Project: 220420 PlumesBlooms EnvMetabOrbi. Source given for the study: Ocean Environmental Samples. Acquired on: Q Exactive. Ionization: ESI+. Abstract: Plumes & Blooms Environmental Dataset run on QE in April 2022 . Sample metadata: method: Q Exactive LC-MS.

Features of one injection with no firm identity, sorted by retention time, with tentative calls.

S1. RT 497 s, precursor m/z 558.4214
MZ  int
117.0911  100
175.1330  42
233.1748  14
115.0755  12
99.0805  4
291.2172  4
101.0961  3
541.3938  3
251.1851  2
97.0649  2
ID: [M+NH4]+ of C27H56O10; best candidate, uncertain: PPG (9), CC(O)COC(C)COC(C)COC(C)COC(C)COC(C)COC(C)COC(C)COC(C)CO. Class: Organooxygen compounds. Confidence 0.67.
Ranked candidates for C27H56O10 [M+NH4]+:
- PPG (9), CC(O)COC(C)COC(C)COC(C)COC(C)COC(C)COC(C)COC(C)COC(C)CO: 67%
- something else: 33%
Peak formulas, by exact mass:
- 233.1748 = C12H25O4+
- 175.1330 = C9H19O3+
- 117.0911 = C6H13O2+
- 115.0755 = C6H11O2+

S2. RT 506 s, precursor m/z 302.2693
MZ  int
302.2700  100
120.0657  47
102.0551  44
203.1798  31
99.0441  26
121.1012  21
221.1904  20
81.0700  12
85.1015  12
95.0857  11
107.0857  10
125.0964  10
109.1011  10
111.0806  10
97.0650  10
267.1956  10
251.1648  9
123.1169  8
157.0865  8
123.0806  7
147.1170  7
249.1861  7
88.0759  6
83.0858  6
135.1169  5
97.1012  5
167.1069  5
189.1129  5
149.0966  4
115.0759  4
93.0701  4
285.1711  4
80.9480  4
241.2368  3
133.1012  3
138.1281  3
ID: [M+H]+ of C17H35NO3; probably CCCCCCCCCCCCCNC(C(=O)O)C(C)O or a near isomer. This scan alone may not settle the call. Confidence 0.77.
Ranked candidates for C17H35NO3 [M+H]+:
- CCCCCCCCCCCCCNC(C(=O)O)C(C)O: 27%
- something else: 73%
Peak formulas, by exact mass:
- 302.2700 = precursor
- 221.1904 = C15H25O+ (loss of C2H11NO2)
- 203.1798 = C15H23+ (loss of C2H13NO3)
- 157.0865 = C8H13O3+
- 149.0966 = C10H13O+
- 147.1170 = C11H15+
- 138.1281 = C9H16N+
- 135.1169 = C10H15+
- 133.1012 = C10H13+
- 125.0964 = C8H13O+
- 123.1169 = C9H15+
- 123.0806 = C8H11O+
- 121.1012 = C9H13+
- 120.0657 = C4H10NO3+
- 115.0759 = C6H11O2+
- 111.0806 = C7H11O+
- 109.1011 = C8H13+
- 107.0857 = C8H11+
- 102.0551 = C4H8NO2+
- 99.0441 = C5H7O2+
- 97.1012 = C7H13+
- 97.0650 = C6H9O+
- 95.0857 = C7H11+
- 93.0701 = C7H9+
- 88.0759 = C4H10NO+
- 85.1015 = C6H13+
- 83.0858 = C6H11+
- 81.0700 = C6H9+

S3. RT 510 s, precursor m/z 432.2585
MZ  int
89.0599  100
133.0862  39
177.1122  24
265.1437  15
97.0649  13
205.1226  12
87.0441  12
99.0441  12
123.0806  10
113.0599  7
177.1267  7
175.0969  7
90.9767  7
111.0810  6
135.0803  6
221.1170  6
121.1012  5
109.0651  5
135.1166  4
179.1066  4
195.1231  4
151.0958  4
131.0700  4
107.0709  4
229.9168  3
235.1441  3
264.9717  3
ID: Tentative composition C21H38NO8+. This scan alone may not settle the call. Confidence 0.71.
Peak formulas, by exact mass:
- 221.1170 = C13H17O3+
- 205.1226 = C13H17O2+
- 179.1066 = C11H15O2+
- 177.1267 = C12H17O+
- 177.1122 = C8H17O4+
- 175.0969 = C8H15O4+
- 135.1166 = C10H15+
- 135.0803 = C9H11O+
- 133.0862 = C6H13O3+
- 123.0806 = C8H11O+
- 121.1012 = C9H13+
- 113.0599 = C6H9O2+
- 111.0810 = C7H11O+
- 109.0651 = C7H9O+
- 99.0441 = C5H7O2+
- 97.0649 = C6H9O+
- 89.0599 = C4H9O2+
- 87.0441 = C4H7O2+

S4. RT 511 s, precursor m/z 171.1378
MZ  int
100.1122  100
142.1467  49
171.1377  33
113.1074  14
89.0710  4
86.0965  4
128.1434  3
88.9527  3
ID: Ion C10H19O2+, likely [M+H]+ of C10H18O2; structure open. Much of the strong signal is not assigned to this ion.

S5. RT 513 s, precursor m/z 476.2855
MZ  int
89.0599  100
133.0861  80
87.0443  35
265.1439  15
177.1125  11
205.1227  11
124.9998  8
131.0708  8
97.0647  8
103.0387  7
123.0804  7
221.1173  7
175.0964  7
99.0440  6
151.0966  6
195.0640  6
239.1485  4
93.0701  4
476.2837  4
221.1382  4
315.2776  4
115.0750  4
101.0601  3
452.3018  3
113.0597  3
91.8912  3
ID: Small ions: 151.0966 C6H15O4+, 133.0861 C6H13O3+, 131.0708 C6H11O3+, 123.0804 C8H11O+, 103.0387 C4H7O3+, 99.0440 C5H7O2+, 97.0647 C6H9O+, 89.0599 C4H9O2+, 87.0443 C4H7O2+.

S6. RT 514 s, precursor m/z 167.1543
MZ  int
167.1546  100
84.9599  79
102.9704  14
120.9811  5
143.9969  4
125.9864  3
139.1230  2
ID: Tentative composition C10H19N2+. The call may need more than this one scan.

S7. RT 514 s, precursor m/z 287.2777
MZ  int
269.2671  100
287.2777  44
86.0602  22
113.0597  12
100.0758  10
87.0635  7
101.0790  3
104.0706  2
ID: Tentative composition C17H36NO2+. What was isolated is the M+1 isotope of that ion.

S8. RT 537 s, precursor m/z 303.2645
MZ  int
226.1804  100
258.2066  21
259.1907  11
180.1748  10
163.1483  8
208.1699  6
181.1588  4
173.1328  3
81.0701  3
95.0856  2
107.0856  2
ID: Tentative composition C16H35N2O3+. Confidence 0.60.
Peak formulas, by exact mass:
- 258.2066 = C14H28NO3+ (loss of C2H7N)
- 226.1804 = C13H24NO2+ (loss of C3H11NO)
- 208.1699 = C13H22NO+ (loss of C3H13NO2)
- 163.1483 = C12H19+
